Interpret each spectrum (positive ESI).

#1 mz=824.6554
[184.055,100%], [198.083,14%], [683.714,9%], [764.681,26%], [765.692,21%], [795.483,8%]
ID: Tentative composition C48H91NO7P+. This scan alone may not settle the call. Much of the strong signal is not assigned to this ion. Elutes at 1386 s.

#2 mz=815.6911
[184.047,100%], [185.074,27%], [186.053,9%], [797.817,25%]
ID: Tentative composition C47H94N2O6P+. What was isolated is the M+2 isotope of that ion. Elutes at 1388 s.

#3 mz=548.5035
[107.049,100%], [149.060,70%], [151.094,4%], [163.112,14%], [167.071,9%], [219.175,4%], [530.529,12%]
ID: [M+NH4]+ of C35H62O3; probably Irganox 1076, CCCCCCCCCCCCCCCCCCOC(=O)CCc1cc(C(C)(C)C)c(O)c(C(C)(C)C)c1 or a near isomer. Class: Fatty Acyls. Estimated probability 0.80. Elutes at 1406 s.
Fragment ions: 219.175 C15H23O+; 167.071 C9H11O3+; 163.112 C11H15O+; 149.060 C9H9O2+; 107.049 C7H7O+
Ranked candidates for C35H62O3 [M+NH4]+: Irganox 1076, CCCCCCCCCCCCCCCCCCOC(=O)CCc1cc(C(C)(C)C)c(O)c(C(C)(C)C)c1 0.80; not listed 0.20

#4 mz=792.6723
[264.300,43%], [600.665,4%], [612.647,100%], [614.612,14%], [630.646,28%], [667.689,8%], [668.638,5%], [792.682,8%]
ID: Likely the lipid HexCer 42:2;O2 (C48H91NO8, [M+H-H2O]+). Estimated probability 0.79. Elutes at 1408 s.
Fragment ions: 614.612 C38H80NO4+ (C10H10O3 lost); 612.647 C43H82N+ (C5H8O7 lost)

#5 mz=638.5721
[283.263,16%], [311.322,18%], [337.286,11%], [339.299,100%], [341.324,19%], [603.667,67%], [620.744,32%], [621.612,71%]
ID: Tentative composition C39H76NO5+. Much of the strong signal is not assigned to this ion. Elutes at 1411 s.

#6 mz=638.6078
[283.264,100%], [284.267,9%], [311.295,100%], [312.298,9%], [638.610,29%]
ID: Tentative composition C40H80NO4+. Estimated probability 0.84. Elutes at 1422 s.
Fragment ions: 638.610 precursor; 311.295 C20H39O2+; 283.264 C18H35O2+

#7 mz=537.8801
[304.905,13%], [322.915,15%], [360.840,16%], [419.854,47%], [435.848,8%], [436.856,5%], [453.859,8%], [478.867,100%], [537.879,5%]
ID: Likely inorganic or metal-containing ion. Estimated probability 0.80. Elutes at 1430 s.

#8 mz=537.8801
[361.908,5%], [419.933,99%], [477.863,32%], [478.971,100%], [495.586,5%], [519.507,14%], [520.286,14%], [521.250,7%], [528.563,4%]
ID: Likely inorganic or metal-containing ion. Estimated probability 0.80. Elutes at 1430 s.

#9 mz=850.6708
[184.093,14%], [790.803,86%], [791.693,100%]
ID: Tentative composition C50H93NO7P+. This scan alone may not settle the call. Elutes at 1432 s.

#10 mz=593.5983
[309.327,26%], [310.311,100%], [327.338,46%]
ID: [M+H]+ of C38H76N2O2; probably CCCCCCCCCCCCCCCCCC(=O)NCCNC(=O)CCCCCCCCCCCCCCCCC or a near isomer. Class: Fatty Acyls. Estimated probability 0.75. Elutes at 1435 s.
Fragment ions: 327.338 C20H43N2O+; 310.311 C20H40NO+; 309.327 C20H41N2+
Ranked candidates for C38H76N2O2 [M+H]+: CCCCCCCCCCCCCCCCCC(=O)NCCNC(=O)CCCCCCCCCCCCCCCCC 0.75; not listed 0.25

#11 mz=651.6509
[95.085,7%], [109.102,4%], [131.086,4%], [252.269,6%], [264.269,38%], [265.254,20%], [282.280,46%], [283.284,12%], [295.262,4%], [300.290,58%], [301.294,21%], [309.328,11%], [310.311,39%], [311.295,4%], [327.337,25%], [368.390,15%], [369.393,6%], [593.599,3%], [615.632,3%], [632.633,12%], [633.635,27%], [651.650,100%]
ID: Likely inorganic or metal-containing ion. This scan alone may not settle the call. Estimated probability 0.78. Elutes at 1439 s.

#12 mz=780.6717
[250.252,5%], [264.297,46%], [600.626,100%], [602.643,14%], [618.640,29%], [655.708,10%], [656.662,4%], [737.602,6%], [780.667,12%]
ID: The ion is C47H90NO7+. This scan alone may not settle the call. Elutes at 1443 s.

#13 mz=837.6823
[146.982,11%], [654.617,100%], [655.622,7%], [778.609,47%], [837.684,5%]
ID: Likely the lipid SM 42:1;O2 (C47H95N2O6P, [M+Na]+). Estimated probability 0.83. Elutes at 1446 s.
Fragment ions: 837.684 precursor; 778.609 C44H86NNaO6P+ (C3H9N lost); 146.982 C2H5NaO4P+

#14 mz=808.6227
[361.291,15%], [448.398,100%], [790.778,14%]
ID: The ion is C47H87NO7P+. This scan alone may not settle the call. Elutes at 1447 s.

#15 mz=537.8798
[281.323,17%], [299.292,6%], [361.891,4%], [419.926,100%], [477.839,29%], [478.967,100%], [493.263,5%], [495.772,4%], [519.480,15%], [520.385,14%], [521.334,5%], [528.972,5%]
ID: Likely inorganic or metal-containing ion. This scan alone may not settle the call. Estimated probability 0.78. Elutes at 1449 s.

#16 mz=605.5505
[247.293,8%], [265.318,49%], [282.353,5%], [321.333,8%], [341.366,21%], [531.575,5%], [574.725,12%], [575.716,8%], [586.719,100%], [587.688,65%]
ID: The ion is C39H73O4+. This scan alone may not settle the call. Elutes at 1460 s.

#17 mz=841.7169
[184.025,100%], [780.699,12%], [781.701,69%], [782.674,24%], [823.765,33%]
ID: Tentative composition C49H98N2O6P+. This scan alone may not settle the call. Elutes at 1461 s.

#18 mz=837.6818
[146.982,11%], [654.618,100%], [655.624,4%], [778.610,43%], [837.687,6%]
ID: Likely the lipid SM 42:1;O2 (C47H95N2O6P, [M+Na]+). Estimated probability 0.83. Elutes at 1462 s.
Fragment ions: 837.687 precursor; 778.610 C44H86NNaO6P+ (C3H9N lost); 146.982 C2H5NaO4P+

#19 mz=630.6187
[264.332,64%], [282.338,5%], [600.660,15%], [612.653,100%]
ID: Likely inorganic or metal-containing ion. Estimated probability 0.80. Elutes at 1466 s.

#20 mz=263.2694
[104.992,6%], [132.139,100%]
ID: Tentative composition C14H35N2O2+. Estimated probability 0.74. Elutes at 1474 s.
Fragment ions: 132.139 C7H18NO+ (C7H17NO lost)

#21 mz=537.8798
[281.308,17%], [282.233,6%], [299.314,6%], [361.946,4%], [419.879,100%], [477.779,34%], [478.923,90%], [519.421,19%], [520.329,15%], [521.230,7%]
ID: Likely inorganic or metal-containing ion. Estimated probability 0.80. Elutes at 1475 s.

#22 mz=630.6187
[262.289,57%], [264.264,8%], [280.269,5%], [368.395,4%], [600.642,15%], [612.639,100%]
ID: The ion is C42H80NO2+. This scan alone may not settle the call. Much of the strong signal is not assigned to this ion. Elutes at 1477 s.

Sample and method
Species: Homo sapiens
Mass spectrometer: LTQ Velos ETD
Run details: material: blood plasma; clinical group: reference population, no known metabolic disease; method: LC-MS/MS lipidomics positive mode
Data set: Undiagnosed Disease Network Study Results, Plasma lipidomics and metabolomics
